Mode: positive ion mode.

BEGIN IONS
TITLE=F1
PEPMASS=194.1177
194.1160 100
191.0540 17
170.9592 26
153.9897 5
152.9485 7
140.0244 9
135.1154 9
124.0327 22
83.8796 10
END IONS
Ion formula probably C11H16NO2+. RT 6.2 min.

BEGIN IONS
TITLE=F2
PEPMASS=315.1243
313.1537 9
280.2514 7
257.0798 7 C15H13O4+ (C3H6O lost)
253.7482 7
229.0504 7 C13H9O4+ (C5H10O lost)
151.0660 10
149.0604 100 C9H9O2+ (C9H10O3 lost)
121.1063 7
111.1174 8
105.0353 7
END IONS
C18H19O5+; most likely C18H18O5 as [M+H]+. No structure assigned. This scan alone may not settle the call. RT 6.0 min.
Structure candidates for C18H18O5 [M+H]+, most likely first: Diethylene glycol dibenzoate, O=C(OCCOCCOC(=O)c1ccccc1)c1ccccc1 (0.37) | something else (0.63)

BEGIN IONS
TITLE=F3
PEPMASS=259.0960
259.0958 100 C15H15O4+ (precursor)
244.0707 8
243.0650 4 C14H11O4+ (CH4 lost)
231.0650 3 C13H11O4+ (C2H4 lost)
229.0484 12 C13H9O4+ (C2H6 lost)
227.0749 9
217.0496 7 C12H9O4+ (C3H6 lost)
215.0706 4 C13H11O3+ (C2H4O lost)
205.0490 9 C11H9O4+ (C4H6 lost)
189.0537 18 C11H9O3+ (C4H6O lost)
END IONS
C15H15O4+; most likely C15H14O4 as [M+H]+. No structure assigned. RT 6.0 min.

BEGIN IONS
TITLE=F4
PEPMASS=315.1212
299.1624 15
281.9189 10
280.1422 14
278.9130 10
263.2323 10
199.0688 11
149.0601 100 C9H9O2+ (*CCOC(=O)c1ccccc1)
107.0852 11 C8H11+
105.0354 27
99.9866 10
END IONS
[M+H]+ of C18H18O5, probably Diethylene glycol dibenzoate, O=C(OCCOCCOC(=O)c1ccccc1)c1ccccc1. RT 6.1 min.
Structure candidates for C18H18O5 [M+H]+, most likely first: Diethylene glycol dibenzoate, O=C(OCCOCCOC(=O)c1ccccc1)c1ccccc1 (0.81) | something else (0.19)

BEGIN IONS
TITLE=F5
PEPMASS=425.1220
425.1200 100 C21H22NaO8+ (precursor)
410.1046 5
396.0765 6
395.0757 37 C19H16NaO8+ (C2H6 lost)
333.0792 1
219.7555 1
157.0486 1
END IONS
C21H22NaO8+; most likely C21H22O8 as [M+Na]+. No structure assigned. This scan alone may not settle the call. RT 5.2 min.

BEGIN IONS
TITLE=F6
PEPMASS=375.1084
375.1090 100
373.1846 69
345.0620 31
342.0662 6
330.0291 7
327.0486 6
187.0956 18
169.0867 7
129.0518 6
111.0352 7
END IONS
Composition C19H19O8+; not identified further. This scan alone may not settle the call. RT 5.3 min.

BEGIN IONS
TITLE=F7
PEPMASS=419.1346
419.1349 100 C21H23O9+ (precursor)
405.1122 3
404.1105 8
390.0896 9
389.0863 41 C19H17O9+ (C2H6 lost)
361.0926 11 C18H17O8+ (C3H6O lost)
346.0699 4
331.0473 4 C16H11O8+ (C5H12O lost)
328.0574 3
313.0309 3
END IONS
[M+H]+ of C21H22O9; a weak lead is 7-Hydroxy-3,3',4',5,6,8-hexamethoxyflavone, COc1ccc(-c2oc3c(OC)c(O)c(OC)c(OC)c3c(=O)c2OC)cc1OC or something close to it. RT 5.6 min.
Structure candidates for C21H22O9 [M+H]+, most likely first: COc1ccc(-c2oc3c(OC)c(OC)c(OC)c(O)c3c(=O)c2OC)cc1OC (0.30) | Natsudaidain, COc1ccc(-c2oc3c(OC)c(OC)c(OC)c(OC)c3c(=O)c2O)cc1OC (0.07) | 7-Hydroxy-3,3',4',5,6,8-hexamethoxyflavone, COc1ccc(-c2oc3c(OC)c(O)c(OC)c(OC)c3c(=O)c2OC)cc1OC (0.05) | Gardenin A, COc1cc(-c2cc(=O)c3c(O)c(OC)c(OC)c(OC)c3o2)cc(OC)c1OC (0.03) | something else (0.55)

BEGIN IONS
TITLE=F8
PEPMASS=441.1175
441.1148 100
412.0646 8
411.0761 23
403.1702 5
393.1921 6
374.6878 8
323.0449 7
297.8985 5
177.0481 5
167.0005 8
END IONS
Composition C21H22NaO9+; not identified further. This scan alone may not settle the call. RT 5.6 min.

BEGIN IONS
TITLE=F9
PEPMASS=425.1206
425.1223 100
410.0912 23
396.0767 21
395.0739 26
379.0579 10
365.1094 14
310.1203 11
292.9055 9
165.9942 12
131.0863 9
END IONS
C21H22NaO8+; most likely C21H22O8 as [M+Na]+. No structure assigned. RT 5.3 min.

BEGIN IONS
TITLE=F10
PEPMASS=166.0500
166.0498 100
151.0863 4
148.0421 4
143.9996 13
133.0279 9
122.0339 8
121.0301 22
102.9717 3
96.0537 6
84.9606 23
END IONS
Ion formula probably C8H8NO3+. RT 5.4 min.

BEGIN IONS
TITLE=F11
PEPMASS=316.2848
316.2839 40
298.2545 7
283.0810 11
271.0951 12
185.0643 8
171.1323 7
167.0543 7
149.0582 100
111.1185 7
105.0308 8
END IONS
Composition C18H38NO3+; not identified further. This scan alone may not settle the call. Some main peaks are unassigned, so the spectrum may be mixed. RT 6.0 min.

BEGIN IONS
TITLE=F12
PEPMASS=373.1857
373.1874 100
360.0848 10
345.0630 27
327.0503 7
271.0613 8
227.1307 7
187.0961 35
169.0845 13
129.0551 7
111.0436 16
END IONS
Composition C18H29O8+; not identified further. This scan alone may not settle the call. RT 5.2 min.

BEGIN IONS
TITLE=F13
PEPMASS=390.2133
375.1988 6
374.1887 32
373.1853 100 C18H29O8+ (NH3 lost)
245.1387 5 C12H21O5+ (C6H11NO3 lost)
227.1325 7
188.1005 6
187.0964 59 C9H15O4+
169.0831 5
129.0517 9
111.0458 9
END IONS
Composition C18H32NO8+; not identified further. This scan alone may not settle the call. RT 5.2 min.

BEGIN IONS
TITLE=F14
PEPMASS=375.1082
375.1079 100 C19H19O8+ (precursor)
373.1885 19
360.0862 7
346.0641 6
345.0608 43 C17H13O8+ (C2H6 lost)
330.0341 7
327.0493 9 C17H11O7+ (C2H8O lost)
187.0983 7
169.0868 5 C9H13O3+
151.0396 6 C8H7O3+
END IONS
[M+H]+ of C19H18O8; a weak lead is Gardenin D, COc1ccc(-c2cc(=O)c3c(O)c(OC)c(OC)c(OC)c3o2)cc1O or something close to it. RT 5.3 min.

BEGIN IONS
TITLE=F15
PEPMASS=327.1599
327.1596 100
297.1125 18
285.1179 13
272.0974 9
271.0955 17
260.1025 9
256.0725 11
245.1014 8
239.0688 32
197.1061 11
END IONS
Ion formula probably C20H23O4+. RT 5.9 min.

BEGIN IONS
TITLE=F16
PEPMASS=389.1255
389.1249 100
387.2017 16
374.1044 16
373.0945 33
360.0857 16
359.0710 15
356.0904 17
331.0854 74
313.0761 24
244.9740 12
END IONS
Ion formula probably C20H21O8+. RT 5.9 min.

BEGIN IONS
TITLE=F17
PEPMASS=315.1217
293.9427 10
256.8947 9
254.1472 8
200.0281 8
150.0536 24
149.0598 100 C9H9O2+ (C9H10O3 lost)
106.0332 8
105.0331 25 C7H5O+
85.1013 7 C6H13+
84.9579 8
END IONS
[M+H]+ of C18H18O5; best candidate, uncertain: Diethylene glycol dibenzoate, O=C(OCCOCCOC(=O)c1ccccc1)c1ccccc1. This scan alone may not settle the call. RT 5.3 min.
Structure candidates for C18H18O5 [M+H]+, most likely first: Diethylene glycol dibenzoate, O=C(OCCOCCOC(=O)c1ccccc1)c1ccccc1 (0.53) | something else (0.47)

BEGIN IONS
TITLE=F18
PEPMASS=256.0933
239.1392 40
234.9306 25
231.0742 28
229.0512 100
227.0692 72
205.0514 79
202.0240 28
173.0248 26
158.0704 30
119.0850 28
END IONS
Composition C13H15NNaO3+; not identified further. Another ion of the same compound would help confirm this. Some main peaks are unassigned, so the spectrum may be mixed. RT 5.4 min.

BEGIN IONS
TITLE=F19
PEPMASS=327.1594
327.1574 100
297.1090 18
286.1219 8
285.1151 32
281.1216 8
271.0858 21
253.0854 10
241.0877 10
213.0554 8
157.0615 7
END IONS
Ion formula probably C20H23O4+. RT 5.3 min.

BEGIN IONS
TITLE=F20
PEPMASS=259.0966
259.0981 100 C15H15O4+ (precursor)
244.0700 4
231.0664 3 C13H11O4+ (C2H4 lost)
229.0483 21 C13H9O4+ (C2H6 lost)
227.0690 7 C14H11O3+ (CH4O lost)
217.0485 4 C12H9O4+ (C3H6 lost)
213.0546 8 C13H9O3+ (C2H6O lost)
205.0490 6 C11H9O4+ (C4H6 lost)
189.0520 6
161.0585 5 C10H9O2+ (C5H6O2 lost)
END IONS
C15H15O4+; most likely C15H14O4 as [M+H]+. No structure assigned. RT 5.4 min.
Structure candidates for C15H14O4 [M+H]+, most likely first: Xanthoxyletin, COc1c2c(cc3oc(=O)ccc13)OC(C)(C)C=C2 (0.24) | 5-Methoxyseselin, COc1cc2c(c3oc(=O)ccc13)C=CC(C)(C)O2 (0.07) | something else (0.69)

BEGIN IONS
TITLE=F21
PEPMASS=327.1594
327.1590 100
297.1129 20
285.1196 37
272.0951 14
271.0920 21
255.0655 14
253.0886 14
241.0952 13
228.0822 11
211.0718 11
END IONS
Composition C20H23O4+; not identified further. This scan alone may not settle the call. RT 5.9 min.

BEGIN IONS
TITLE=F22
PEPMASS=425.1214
425.1196 100 C21H22NaO8+ (precursor)
411.1003 2
410.1017 5
396.0798 7
396.0183 2
395.0751 40 C19H16NaO8+ (C2H6 lost)
394.9124 2
334.0700 2
182.1506 2
175.9943 2
END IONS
C21H22NaO8+; most likely C21H22O8 as [M+Na]+. No structure assigned. This scan alone may not settle the call. RT 5.3 min.

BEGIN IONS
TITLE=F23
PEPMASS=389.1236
389.1231 100 C20H21O8+ (precursor)
374.1026 9
373.0923 3 C19H17O8+ (CH4 lost)
359.0732 4 C18H15O8+ (C2H6 lost)
356.0883 7
331.0816 20 C17H15O7+ (C3H6O lost)
328.1013 3
314.0697 4
313.0709 8 C17H13O6+ (C3H8O2 lost)
285.0784 5
END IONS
[M+H]+ of C20H20O8; a weak lead is Artemetin, COc1ccc(-c2oc3cc(OC)c(OC)c(O)c3c(=O)c2OC)cc1OC or something close to it. Likely class: Flavonoids. This scan alone may not settle the call. RT 5.3 min.

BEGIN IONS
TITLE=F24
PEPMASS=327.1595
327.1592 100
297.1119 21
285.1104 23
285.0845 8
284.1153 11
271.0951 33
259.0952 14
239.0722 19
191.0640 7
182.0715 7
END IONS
Ion formula probably C20H23O4+. RT 5.3 min.

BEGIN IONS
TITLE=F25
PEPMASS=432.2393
416.2277 17
415.2109 26 C24H31O6+ (NH3 lost)
402.0822 11
390.0223 10
281.1393 24 C15H21O5+ (C9H13NO lost)
226.9571 13
136.0835 22
135.0794 55 C9H11O+
125.0603 13 C7H9O2+
119.0849 100 C9H11+
END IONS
Ion formula probably C24H34NO6+. RT 6.1 min.

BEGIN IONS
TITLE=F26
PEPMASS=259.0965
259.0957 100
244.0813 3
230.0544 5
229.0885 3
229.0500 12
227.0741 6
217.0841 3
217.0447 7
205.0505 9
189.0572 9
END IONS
Composition C15H15O4+; not identified further. RT 6.0 min.

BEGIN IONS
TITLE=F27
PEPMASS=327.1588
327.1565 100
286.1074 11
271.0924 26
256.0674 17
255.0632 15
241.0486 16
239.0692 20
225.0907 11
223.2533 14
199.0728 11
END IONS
Ion formula probably C20H23O4+. RT 5.9 min.

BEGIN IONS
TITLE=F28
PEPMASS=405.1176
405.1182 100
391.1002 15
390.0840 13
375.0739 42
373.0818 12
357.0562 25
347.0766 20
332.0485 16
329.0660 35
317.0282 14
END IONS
C20H21O9+; most likely C20H20O9 as [M+H]+. No structure assigned. RT 6.0 min.

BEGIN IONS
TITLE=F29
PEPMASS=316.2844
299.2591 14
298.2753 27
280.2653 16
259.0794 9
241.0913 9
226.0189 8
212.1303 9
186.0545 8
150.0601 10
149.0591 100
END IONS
Mass differences fit NH3 to 299.2591, H2O to 298.2753. RT 6.0 min.

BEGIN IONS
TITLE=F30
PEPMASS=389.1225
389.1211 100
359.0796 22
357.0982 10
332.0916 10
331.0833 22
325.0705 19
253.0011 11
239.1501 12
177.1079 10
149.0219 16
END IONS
Ion formula probably C20H21O8+. RT 5.9 min.

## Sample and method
Organism or sample type: Citrus sinensis
Acquired on: maXis 4G
Preparation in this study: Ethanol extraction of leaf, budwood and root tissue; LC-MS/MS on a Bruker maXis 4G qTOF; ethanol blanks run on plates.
Setting: orchard grove
Health: Sick
Extract: ethanol
Material: Budwood
Genotype: rootstock Swingle
Strain: Valencia scion
Disease rating: 4
Data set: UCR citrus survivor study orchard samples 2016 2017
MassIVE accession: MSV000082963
